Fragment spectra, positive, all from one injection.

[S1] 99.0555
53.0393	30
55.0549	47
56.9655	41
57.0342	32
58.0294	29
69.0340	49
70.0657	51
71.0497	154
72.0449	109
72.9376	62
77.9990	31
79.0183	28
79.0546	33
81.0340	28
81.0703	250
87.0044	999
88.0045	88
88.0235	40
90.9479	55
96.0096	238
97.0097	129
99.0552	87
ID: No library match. No formula scored well. Precursor loses HCN to 72.0449. Elutes at 4.6 min.

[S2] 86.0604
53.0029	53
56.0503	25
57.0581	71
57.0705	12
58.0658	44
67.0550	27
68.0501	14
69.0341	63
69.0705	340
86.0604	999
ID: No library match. No formula scored well. Precursor loses NH3 to 69.0341, CO to 58.0658. Elutes at 4.6 min.

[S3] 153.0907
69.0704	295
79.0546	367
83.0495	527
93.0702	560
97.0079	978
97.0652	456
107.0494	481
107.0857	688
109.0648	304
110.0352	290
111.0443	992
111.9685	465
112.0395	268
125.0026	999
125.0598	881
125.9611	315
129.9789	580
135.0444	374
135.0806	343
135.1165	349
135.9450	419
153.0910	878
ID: The ion is C9H13O2+. Confidence 0.97. Elutes at 4.6 min.
Peaks: 69.0704 C5H9+ (C4H4O2 lost) | 79.0546 C6H7+ (C3H6O2 lost) | 83.0495 C5H7O+ (C4H6O lost) | 93.0702 C7H9+ (C2H4O2 lost) | 97.0652 C6H9O+ (C3H4O lost) | 107.0494 C7H7O+ (C2H6O lost) | 107.0857 C8H11+ (CH2O2 lost) | 109.0648 C7H9O+ (C2H4O lost) | 111.0443 C6H7O2+ (C3H6 lost) | 125.0598 C7H9O2+ (C2H4 lost) | 135.0806 C9H11O+ (H2O lost) | 153.0910 C9H13O2+ precursor

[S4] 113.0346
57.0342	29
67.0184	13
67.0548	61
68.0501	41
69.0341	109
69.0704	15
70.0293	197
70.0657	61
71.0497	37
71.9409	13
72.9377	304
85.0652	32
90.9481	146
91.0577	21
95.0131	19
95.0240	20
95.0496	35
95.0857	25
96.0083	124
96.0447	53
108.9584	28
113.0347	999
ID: Likely formula C4H4N2O2 ([M+H]+, ion C4H5N2O2+). Elutes at 4.6 min.

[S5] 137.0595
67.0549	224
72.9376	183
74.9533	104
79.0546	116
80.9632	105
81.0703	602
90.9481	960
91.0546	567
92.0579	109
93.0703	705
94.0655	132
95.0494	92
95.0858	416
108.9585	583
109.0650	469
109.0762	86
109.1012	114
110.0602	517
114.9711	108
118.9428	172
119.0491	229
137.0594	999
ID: Likely formula C8H8O2 ([M+H]+, ion C8H9O2+). Elutes at 4.6 min.

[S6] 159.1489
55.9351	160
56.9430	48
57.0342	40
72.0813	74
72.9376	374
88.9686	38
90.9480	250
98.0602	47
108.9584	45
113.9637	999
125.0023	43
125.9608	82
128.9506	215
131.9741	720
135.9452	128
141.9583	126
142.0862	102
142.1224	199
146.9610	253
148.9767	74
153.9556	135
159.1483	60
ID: The ion is C8H19N2O+. Much of the strong signal is not assigned to this ion. Elutes at 4.6 min.

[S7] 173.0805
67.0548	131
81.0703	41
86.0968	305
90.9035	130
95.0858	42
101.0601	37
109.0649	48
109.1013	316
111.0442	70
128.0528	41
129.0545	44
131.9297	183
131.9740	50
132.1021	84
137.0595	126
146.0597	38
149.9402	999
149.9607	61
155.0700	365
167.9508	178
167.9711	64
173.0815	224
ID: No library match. No formula scored well. Precursor loses H2O to 155.0700, 2 H2O to 137.0595. Small ions: 155.0700 C8H11O3+, 111.0442 C6H7O2+. Elutes at 4.6 min.

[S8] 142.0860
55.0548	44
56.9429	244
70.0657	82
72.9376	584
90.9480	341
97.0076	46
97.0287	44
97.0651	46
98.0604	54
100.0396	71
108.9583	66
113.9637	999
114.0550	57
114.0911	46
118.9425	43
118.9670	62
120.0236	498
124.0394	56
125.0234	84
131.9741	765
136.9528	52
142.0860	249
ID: Best ion formula, uncertain: C7H12NO2+. Much of the strong signal is not assigned to this ion. Elutes at 4.6 min.

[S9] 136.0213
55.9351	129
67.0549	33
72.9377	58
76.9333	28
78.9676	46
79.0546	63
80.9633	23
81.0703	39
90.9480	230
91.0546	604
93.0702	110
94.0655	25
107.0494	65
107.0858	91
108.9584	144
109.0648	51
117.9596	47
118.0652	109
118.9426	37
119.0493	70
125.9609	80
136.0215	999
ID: Best ion formula, uncertain: C7H6NS+. The call may need more than this one scan. Elutes at 4.6 min.

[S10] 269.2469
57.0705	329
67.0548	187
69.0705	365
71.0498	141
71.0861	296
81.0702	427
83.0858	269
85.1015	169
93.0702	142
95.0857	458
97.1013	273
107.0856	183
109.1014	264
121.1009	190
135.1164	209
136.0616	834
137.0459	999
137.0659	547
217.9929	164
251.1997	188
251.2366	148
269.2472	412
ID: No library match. No formula scored well. Precursor loses H2O to 251.2366. Small ions: 109.1014 C8H13+, 97.1013 C7H13+, 95.0857 C7H11+, 85.1015 C6H13+, 83.0858 C6H11+, 81.0702 C6H9+. Elutes at 4.6 min.

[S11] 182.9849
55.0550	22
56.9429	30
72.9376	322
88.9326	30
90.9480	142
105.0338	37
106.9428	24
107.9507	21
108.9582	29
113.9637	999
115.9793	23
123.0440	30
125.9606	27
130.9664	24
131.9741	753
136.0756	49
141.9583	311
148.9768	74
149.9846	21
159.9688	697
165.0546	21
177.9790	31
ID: Reads as inorganic or metal-containing ion. Confidence 0.80. Elutes at 4.6 min.

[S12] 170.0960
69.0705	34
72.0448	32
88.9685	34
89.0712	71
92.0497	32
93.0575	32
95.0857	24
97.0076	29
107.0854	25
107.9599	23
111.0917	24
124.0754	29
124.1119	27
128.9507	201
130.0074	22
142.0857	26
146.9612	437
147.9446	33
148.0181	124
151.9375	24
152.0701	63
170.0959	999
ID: Best ion formula, uncertain: C12H12N+. Elutes at 4.6 min.

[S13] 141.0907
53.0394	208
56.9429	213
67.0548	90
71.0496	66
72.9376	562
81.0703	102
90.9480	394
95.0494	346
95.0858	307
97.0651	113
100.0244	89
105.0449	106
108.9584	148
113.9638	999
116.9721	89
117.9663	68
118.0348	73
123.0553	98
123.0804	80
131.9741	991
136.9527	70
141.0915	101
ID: Best ion formula, uncertain: C8H13O2+. The call may need more than this one scan. Much of the strong signal is not assigned to this ion. Elutes at 4.6 min.

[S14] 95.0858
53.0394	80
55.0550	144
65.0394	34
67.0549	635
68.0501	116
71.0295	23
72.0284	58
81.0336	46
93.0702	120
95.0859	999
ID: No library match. No formula scored well. Precursor loses C2H4 to 67.0549, C3H6 to 53.0394. Small ions: 93.0702 C7H9+. Elutes at 4.6 min.

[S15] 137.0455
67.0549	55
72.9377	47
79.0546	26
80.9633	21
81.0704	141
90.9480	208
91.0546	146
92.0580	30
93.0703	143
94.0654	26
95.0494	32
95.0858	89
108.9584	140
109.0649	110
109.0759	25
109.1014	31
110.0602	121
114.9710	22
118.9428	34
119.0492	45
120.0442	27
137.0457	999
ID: Best ion formula, uncertain: C5H5N4O+. The call may need more than this one scan. Elutes at 4.6 min.

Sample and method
Source: Mus musculus
Sample: treatment: high-fat diet
Study: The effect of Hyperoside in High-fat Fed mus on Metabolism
